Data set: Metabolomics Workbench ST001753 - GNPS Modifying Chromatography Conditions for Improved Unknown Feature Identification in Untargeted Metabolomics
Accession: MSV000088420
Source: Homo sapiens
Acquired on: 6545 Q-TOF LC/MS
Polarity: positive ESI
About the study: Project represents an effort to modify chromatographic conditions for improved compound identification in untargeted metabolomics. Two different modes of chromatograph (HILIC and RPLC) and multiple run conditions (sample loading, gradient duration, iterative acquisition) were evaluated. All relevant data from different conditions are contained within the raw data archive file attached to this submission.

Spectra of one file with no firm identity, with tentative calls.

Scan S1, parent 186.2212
strong (>30%): 186.2201 [C12H28N+ (precursor)] 57.0705 [C4H9+ (C8H19N lost)] 130.1593 [C8H20N+ (C4H8 lost)]
medium (5-30%): 41.0388 [C3H5+ (C9H23N lost)] 74.0968 [C4H12N+ (C8H16 lost)] 111.0444 124.9639 126.8758 70.9796 172.0858
weak (<5%): 168.8979 143.9037 72.9375 131.0227 154.9806 181.0591 128.1439 [C8H18N+ (C4H10 lost)] 55.9341 51.9403 67.9355 54.9449 138.9793 84.9579 110.9692
Assignment: Ion formula probably C12H28N+. This spectrum alone may not be enough to confirm it. (p = 0.83)

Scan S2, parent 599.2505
strong (>30%): 599.2490 [C33H35N4O7+ (precursor)] 581.2401 [C33H33N4O6+ (H2O lost)]
medium (5-30%): 313.1172 [C17H17N2O4+] 297.1208 [C14H19NO6+•] 582.2357
weak (<5%): 285.1212 [C13H19NO6+•] 287.1324 464.1787 [C25H26N3O6+ (C8H9NO lost)] 517.7576 510.9508 555.2513 86.0582 299.1380
Assignment: Likely formula C33H34N4O7 ([M+H]+, ion C33H35N4O7+). Class: Tetrapyrroles and derivatives. (p = 0.88)

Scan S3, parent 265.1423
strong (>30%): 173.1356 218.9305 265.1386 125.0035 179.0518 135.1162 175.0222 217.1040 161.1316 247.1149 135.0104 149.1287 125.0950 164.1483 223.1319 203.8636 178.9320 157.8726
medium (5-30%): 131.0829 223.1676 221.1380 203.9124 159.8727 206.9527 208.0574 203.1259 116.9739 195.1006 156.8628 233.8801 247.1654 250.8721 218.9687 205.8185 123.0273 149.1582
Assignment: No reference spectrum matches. No formula scored well. Losses from the precursor: C2H2O to 223.1319. By mass alone: 161.1316 C12H17+, 135.1162 C10H15+.

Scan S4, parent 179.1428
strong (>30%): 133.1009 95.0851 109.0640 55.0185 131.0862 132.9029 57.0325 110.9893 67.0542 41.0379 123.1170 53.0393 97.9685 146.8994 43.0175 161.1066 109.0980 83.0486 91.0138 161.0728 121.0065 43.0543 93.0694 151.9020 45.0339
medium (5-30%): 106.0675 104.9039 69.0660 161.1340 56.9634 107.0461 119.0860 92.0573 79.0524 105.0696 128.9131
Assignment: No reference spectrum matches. Formula candidates: C12H19O+ 0.79. Assuming C12H19O+: peaks explained: 133.1009 C10H13+, 131.0862 C10H11+, 123.1170 C9H15+, 119.0860 C9H11+, 109.0640 C7H9O+, 105.0696 C8H9+, 95.0851 C7H11+, 93.0694 C7H9+, 83.0486 C5H7O+, 67.0542 C5H7+, 57.0325 C3H5O+, 55.0185 C3H3O+, 53.0393 C4H5+, 45.0339 C2H5O+, 43.0543 C3H7+, 43.0175 C2H3O+, 41.0379 C3H5+. Losses from the precursor: C2H6O to 133.1009.

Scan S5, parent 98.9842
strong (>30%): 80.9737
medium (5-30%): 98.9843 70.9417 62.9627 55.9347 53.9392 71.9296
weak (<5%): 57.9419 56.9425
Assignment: Reads as inorganic or metal-containing ion. (p = 0.80)

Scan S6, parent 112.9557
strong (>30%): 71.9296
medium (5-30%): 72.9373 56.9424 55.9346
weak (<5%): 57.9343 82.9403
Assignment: Reads as inorganic or metal-containing ion. (p = 0.80)

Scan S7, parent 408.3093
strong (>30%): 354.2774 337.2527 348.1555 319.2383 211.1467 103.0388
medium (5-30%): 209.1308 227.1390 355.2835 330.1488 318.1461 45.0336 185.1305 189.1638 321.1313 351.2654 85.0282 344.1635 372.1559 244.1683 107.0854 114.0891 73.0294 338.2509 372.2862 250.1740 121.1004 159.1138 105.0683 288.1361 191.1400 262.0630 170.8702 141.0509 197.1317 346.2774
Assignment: Ion formula probably C24H42NO4+.

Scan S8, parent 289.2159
strong (>30%): 97.0648 [C6H9O+ (C13H20O lost)] 109.0648 [C7H9O+ (C12H20O lost)] 289.2154 [C19H29O2+ (precursor)]
medium (5-30%): 271.2063 175.1482 [C13H19+ (C6H10O2 lost)] 253.1952 [C19H25+ (2 H2O lost)] 79.0533 [C6H7+] 83.0491 [C5H7O+] 199.1451 93.0704 [C7H9+ (C12H20O2 lost)] 43.0181 [C2H3O+]
weak (<5%): 145.0999 [C11H13+ (C8H16O2 lost)] 147.1158 [C11H15+ (C8H14O2 lost)] 166.8692 107.0859 159.1159 163.1100 231.1716 123.0781 165.0882 189.1649 211.1440
Assignment: Tentatively Testosterone, CC12CCC(=O)C=C1CCC1C2CCC2(C)C(O)CCC12 (C19H28O2, [M+H]+). Class: Steroids and steroid derivatives. (p = 0.62).
Chance of each structure for C19H28O2 [M+H]+: 62% Testosterone, CC12CCC(=O)C=C1CCC1C2CCC2(C)C(O)CCC12 | 4% CC1CC2C(CCC3=CC(=O)CCC32C)C2CCC(O)C12 | 34% something else

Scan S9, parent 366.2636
strong (>30%): 85.0282 [C4H5O2+] 366.2633 [C21H36NO4+ (precursor)]
medium (5-30%): 60.0814 [C3H10N+] 163.1480 [C12H19+] 161.1301 67.0542 [C5H7+] 121.1009 [C9H13+] 119.0848 [C9H11+] 157.0491 [C7H9O4+] 107.0860 [C8H11+] 95.0856 [C7H11+]
weak (<5%): 144.1007 [C7H14NO2+] 81.0695 [C6H9+] 192.0445 185.0786 105.0686 93.0705 179.1104
Assignment: Tentatively the lipid CAR 14:3 (C21H35NO4, [M+H]+). (p = 0.66)

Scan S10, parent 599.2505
strong (>30%): 599.2473 [C33H35N4O7+ (precursor)] 581.2368 [C33H33N4O6+ (H2O lost)]
medium (5-30%): 313.1175 [C17H17N2O4+]
weak (<5%): 299.1385 [C17H19N2O3+] 582.2356 297.1225 [C17H17N2O3+] 285.1191 [C11H17N4O5+] 546.2624 86.0943 143.1266 284.1011 530.7856 269.0930 585.2373 580.7126 87.1010 535.2253 464.1781 490.2021 467.2173 298.0886
Assignment: Likely formula C33H34N4O7 ([M+H]+, ion C33H35N4O7+). (p = 0.87)

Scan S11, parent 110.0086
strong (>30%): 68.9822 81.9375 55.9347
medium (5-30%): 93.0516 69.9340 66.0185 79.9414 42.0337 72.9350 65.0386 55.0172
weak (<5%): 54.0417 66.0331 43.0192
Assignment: Reads as inorganic or metal-containing ion. (p = 0.80)

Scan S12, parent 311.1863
strong (>30%): 209.1162 [C12H17O3+ (C5H10O2 lost)] 237.1107 [C13H17O4+ (C4H10O lost)]
medium (5-30%): 57.0700 [C4H9+] 293.0895 153.0548 [C8H9O3+ (C9H18O2 lost)]
weak (<5%): 255.1187 191.1057 [C12H15O2+ (C5H12O3 lost)] 41.0395 294.0948 181.0480
Assignment: Likely formula C17H26O5 ([M+H]+, ion C17H27O5+). (p = 0.80)

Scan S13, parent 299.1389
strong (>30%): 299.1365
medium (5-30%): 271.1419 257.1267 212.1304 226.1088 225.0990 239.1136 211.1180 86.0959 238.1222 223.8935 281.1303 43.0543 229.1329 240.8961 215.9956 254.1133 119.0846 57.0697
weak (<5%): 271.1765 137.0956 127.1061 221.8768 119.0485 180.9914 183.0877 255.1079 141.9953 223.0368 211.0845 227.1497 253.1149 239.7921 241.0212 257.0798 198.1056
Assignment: Ion formula probably C17H19N2O3+.

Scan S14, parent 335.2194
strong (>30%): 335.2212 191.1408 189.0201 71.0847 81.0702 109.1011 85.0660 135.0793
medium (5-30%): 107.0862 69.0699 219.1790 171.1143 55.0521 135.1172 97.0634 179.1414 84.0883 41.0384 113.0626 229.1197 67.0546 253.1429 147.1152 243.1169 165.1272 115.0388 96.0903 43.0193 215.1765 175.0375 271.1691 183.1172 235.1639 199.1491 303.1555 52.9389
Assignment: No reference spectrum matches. No formula scored well. By mass alone: 165.1272 C11H17O+, 115.0388 C5H7O3+, 109.1011 C8H13+, 81.0702 C6H9+, 71.0847 C5H11+, 69.0699 C5H9+, 67.0546 C5H7+, 41.0384 C3H5+.

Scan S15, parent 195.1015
strong (>30%): 153.0550 [C8H9O3+ (C3H6 lost)] 135.0449 195.1006 [C11H15O3+ (precursor)]
medium (5-30%): 139.0376 43.0185 [C2H3O+ (C9H12O2 lost)] 93.0321 43.0549 [C3H7+ (C8H8O3 lost)] 121.0274 [C7H5O2+ (C4H10O lost)] 79.0536 [C6H7+ (C5H8O3 lost)] 84.9598 41.0387 [C3H5+ (C8H10O3 lost)] 71.0114 109.0637 [C7H9O+ (C4H6O2 lost)] 113.0234 [C5H5O3+ (C6H10 lost)] 93.0700 [C7H9+ (C4H6O3 lost)] 136.1017 57.0714 91.0524 51.0246 165.0867 150.1187 71.0489 [C4H7O+ (C7H8O2 lost)] 83.0843 [C6H11+ (C5H4O3 lost)] 127.0407 95.0842 107.0845 [C8H11+ (C3H4O3 lost)] 85.0644 [C5H9O+ (C6H6O2 lost)]
weak (<5%): 67.0564 108.0541 163.0767 54.9852 152.0446 86.0944 149.0231
Assignment: Ion formula probably C11H15O3+. This spectrum alone may not be enough to confirm it. (p = 0.84)

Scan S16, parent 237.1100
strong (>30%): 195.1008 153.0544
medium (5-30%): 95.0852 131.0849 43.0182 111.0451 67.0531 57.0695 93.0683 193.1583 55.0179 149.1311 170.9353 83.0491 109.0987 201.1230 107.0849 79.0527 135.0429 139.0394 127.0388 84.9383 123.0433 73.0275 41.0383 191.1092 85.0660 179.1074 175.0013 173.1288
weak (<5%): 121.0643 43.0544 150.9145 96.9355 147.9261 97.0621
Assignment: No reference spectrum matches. No formula scored well. By mass alone: 153.0544 C8H9O3+, 131.0849 C10H11+, 127.0388 C6H7O3+, 107.0849 C8H11+, 95.0852 C7H11+, 83.0491 C5H7O+, 57.0695 C4H9+, 55.0179 C3H3O+, 43.0182 C2H3O+, 41.0383 C3H5+.
